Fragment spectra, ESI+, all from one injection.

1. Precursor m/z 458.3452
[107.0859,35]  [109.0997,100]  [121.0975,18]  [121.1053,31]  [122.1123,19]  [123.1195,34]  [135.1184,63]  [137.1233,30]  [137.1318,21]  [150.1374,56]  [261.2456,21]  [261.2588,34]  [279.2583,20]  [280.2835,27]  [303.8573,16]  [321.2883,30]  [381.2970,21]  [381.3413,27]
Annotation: Ion formula probably C25H48NO6+. Observed at 2.9 min. Energy setting: 20.

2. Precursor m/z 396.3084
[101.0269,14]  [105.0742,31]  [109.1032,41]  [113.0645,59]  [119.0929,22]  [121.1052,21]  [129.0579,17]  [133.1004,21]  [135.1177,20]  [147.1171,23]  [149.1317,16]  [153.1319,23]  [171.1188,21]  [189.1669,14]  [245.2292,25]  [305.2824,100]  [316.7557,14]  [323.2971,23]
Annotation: Ion formula probably C23H42NO4+. Much of the strong signal is not assigned to this ion. Observed at 2.9 min. Energy setting: 20.

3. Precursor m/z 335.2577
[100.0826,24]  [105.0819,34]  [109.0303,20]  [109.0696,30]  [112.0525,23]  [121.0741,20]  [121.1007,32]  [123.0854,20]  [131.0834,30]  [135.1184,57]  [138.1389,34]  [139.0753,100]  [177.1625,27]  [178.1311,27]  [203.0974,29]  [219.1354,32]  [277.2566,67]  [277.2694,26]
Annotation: Ion formula probably C21H35O3+. Much of the strong signal is not assigned to this ion. Observed at 2.9 min. Energy setting: 20.

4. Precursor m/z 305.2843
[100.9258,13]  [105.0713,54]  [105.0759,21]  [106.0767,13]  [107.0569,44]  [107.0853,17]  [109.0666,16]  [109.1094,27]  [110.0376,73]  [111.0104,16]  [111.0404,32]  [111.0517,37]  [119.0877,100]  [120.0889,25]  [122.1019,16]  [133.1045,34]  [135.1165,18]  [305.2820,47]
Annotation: Ion formula probably C21H37O+. This scan alone may not settle the call. Much of the strong signal is not assigned to this ion. Observed at 3.0 min. Energy setting: 20.

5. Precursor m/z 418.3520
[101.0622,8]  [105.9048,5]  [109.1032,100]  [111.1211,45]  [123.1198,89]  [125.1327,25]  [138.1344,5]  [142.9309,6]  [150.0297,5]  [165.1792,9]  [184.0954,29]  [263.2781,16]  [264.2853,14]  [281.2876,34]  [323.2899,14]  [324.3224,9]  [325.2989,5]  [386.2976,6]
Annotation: Ion formula probably C23H48NO5+. This ion alone may not settle the call. Much of the strong signal is not assigned to this ion. Observed at 3.0 min. Energy setting: 20.

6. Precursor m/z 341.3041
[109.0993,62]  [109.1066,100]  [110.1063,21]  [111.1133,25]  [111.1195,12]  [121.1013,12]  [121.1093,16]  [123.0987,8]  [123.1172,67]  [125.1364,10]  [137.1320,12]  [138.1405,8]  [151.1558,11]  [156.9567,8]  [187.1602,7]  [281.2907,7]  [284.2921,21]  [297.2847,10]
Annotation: Ion formula probably C21H41O3+. Much of the strong signal is not assigned to this ion. Observed at 2.9 min. Energy setting: 20.

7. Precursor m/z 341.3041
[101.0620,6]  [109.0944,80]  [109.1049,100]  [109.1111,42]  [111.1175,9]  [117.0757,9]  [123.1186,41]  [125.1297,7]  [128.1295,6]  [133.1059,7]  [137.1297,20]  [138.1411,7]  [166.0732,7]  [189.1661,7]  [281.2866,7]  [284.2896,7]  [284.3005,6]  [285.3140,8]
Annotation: Ion formula probably C21H41O3+. Much of the strong signal is not assigned to this ion. Observed at 2.9 min. Energy setting: 20.

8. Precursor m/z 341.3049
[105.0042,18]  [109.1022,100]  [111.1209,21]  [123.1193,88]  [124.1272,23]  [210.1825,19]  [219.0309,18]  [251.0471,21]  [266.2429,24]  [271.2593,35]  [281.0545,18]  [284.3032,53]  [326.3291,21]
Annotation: Ion formula probably C21H41O3+. Much of the strong signal is not assigned to this ion. Observed at 3.0 min. Energy setting: 20.

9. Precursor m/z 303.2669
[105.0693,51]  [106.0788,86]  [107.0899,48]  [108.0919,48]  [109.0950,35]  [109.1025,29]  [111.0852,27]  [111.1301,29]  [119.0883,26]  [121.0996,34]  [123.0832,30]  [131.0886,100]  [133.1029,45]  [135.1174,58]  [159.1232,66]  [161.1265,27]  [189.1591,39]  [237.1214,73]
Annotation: The ion is C21H35O+. This ion alone may not settle the call. Much of the strong signal is not assigned to this ion. Observed at 2.9 min. Energy setting: 20.

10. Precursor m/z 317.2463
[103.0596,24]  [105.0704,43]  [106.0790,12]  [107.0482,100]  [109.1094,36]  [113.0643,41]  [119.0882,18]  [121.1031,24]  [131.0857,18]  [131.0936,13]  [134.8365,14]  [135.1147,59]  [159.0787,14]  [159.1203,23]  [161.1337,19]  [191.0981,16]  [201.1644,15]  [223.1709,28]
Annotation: The ion is C21H33O2+. Much of the strong signal is not assigned to this ion. Observed at 2.9 min. Energy setting: 20.

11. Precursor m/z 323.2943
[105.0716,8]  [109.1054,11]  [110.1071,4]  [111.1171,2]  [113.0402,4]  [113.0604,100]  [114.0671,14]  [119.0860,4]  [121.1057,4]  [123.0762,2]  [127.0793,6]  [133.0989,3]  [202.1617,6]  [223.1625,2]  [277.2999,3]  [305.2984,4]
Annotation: Ion formula probably C21H39O2+. This scan alone may not settle the call. Observed at 3.0 min. Energy setting: 20.
Annotated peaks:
- m/z 113.0604 C6H9O2+
- m/z 119.0860 C9H11+

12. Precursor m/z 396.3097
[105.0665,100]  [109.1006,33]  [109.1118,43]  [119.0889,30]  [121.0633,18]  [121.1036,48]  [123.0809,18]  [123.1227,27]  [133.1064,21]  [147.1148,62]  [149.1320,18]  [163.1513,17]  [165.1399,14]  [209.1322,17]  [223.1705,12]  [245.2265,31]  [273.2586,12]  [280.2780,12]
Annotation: Ion formula probably C23H42NO4+. Much of the strong signal is not assigned to this ion. Observed at 2.9 min. Energy setting: 20.

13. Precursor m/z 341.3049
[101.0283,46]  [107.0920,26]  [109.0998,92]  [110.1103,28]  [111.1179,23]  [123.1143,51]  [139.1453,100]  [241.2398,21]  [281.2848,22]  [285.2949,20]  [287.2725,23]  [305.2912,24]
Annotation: Ion formula probably C21H41O3+. This scan alone may not settle the call. Much of the strong signal is not assigned to this ion. Observed at 3.0 min. Energy setting: 20.

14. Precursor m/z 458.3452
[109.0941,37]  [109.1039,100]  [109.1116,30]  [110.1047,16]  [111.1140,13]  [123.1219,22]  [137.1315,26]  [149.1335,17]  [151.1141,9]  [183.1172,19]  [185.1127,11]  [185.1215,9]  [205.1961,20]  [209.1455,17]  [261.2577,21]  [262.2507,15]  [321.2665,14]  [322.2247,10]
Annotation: Ion formula probably C25H48NO6+. Much of the strong signal is not assigned to this ion. Observed at 2.9 min. Energy setting: 20.

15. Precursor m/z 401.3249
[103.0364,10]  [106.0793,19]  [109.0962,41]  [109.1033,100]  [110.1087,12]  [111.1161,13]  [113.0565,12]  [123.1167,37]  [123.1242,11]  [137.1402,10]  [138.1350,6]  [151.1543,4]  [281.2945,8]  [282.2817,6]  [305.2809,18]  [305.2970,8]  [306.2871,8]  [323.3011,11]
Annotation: By mass alone: 111.1161 C8H15+. Observed at 2.9 min. Energy setting: 20.

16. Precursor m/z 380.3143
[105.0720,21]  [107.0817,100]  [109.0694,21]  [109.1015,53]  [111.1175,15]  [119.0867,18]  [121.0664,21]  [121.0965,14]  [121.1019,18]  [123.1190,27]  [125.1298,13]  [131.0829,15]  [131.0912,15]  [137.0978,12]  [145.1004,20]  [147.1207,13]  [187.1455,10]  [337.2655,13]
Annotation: The ion is C23H42NO3+. Much of the strong signal is not assigned to this ion. Observed at 2.9 min. Energy setting: 20.

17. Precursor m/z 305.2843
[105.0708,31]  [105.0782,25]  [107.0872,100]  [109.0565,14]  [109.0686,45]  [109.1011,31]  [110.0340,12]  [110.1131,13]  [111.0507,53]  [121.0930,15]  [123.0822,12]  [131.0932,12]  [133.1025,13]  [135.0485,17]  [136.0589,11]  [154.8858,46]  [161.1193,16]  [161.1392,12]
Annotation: Ion formula probably C21H37O+. Possibly formed in the source. Much of the strong signal is not assigned to this ion. Observed at 3.0 min. Energy setting: 20.

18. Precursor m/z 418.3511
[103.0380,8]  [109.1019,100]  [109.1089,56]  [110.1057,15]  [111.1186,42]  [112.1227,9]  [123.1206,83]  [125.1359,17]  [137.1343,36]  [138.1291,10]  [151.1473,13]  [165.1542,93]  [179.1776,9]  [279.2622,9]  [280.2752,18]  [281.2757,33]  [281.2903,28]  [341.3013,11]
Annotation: By mass alone: 109.1019 C8H13+, 103.0380 C4H7O3+. Observed at 2.9 min. Energy setting: 20.

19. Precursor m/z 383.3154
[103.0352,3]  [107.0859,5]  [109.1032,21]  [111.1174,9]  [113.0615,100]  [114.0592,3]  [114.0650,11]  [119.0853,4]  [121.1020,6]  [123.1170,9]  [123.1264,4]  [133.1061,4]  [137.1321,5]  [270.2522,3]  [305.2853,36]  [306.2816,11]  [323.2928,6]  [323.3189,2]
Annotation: By mass alone: 137.1321 C10H17+, 111.1174 C8H15+, 107.0859 C8H11+. Observed at 2.9 min. Energy setting: 20.

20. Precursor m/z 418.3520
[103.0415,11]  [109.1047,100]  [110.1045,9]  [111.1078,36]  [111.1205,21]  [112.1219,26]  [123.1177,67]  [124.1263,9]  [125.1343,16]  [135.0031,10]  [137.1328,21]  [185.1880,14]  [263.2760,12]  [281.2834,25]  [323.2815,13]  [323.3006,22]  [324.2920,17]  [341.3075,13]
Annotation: By mass alone: 137.1328 C10H17+. Observed at 3.0 min. Energy setting: 20.

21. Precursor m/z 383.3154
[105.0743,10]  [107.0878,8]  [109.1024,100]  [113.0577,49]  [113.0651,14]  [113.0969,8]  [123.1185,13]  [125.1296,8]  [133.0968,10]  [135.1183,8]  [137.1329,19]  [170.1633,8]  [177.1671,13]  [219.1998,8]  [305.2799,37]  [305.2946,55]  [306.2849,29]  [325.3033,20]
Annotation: Ion formula probably C23H43O4+. This scan alone may not settle the call. Much of the strong signal is not assigned to this ion. Observed at 2.9 min. Energy setting: 20.

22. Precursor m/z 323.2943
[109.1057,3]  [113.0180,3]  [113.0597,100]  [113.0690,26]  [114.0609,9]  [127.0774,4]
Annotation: Ion formula probably C21H39O2+. This scan alone may not settle the call. Observed at 3.0 min. Energy setting: 20.
Annotated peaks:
- m/z 113.0597 C6H9O2+

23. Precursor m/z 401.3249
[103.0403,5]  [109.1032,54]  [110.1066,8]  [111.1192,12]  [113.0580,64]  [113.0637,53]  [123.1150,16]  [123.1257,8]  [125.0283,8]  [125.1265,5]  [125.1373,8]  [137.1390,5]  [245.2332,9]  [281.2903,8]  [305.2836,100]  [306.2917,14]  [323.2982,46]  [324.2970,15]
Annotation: Ion formula probably C23H45O5+. Much of the strong signal is not assigned to this ion. Observed at 3.0 min. Energy setting: 20.

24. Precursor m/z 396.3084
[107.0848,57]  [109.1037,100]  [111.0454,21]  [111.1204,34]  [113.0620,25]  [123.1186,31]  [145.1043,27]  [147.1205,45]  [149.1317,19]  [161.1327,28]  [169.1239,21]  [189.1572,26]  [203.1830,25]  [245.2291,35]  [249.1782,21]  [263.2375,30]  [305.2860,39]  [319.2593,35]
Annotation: Ion formula probably C23H42NO4+. Much of the strong signal is not assigned to this ion. Observed at 2.9 min. Energy setting: 20.

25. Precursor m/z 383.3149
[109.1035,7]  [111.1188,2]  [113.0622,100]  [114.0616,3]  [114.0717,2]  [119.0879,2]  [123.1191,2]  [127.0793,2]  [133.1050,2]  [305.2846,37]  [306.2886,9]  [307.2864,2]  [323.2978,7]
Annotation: Ion formula probably C23H43O4+. This ion alone may not settle the call. Much of the strong signal is not assigned to this ion. Observed at 3.0 min. Energy setting: 20.

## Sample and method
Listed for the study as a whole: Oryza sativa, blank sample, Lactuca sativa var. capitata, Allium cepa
Acquired on: Waters Xevo G2 Q-Tof
Run details: organism: Persea americana; tissue: fruit storage parenchyma(fruit flesh)
Project: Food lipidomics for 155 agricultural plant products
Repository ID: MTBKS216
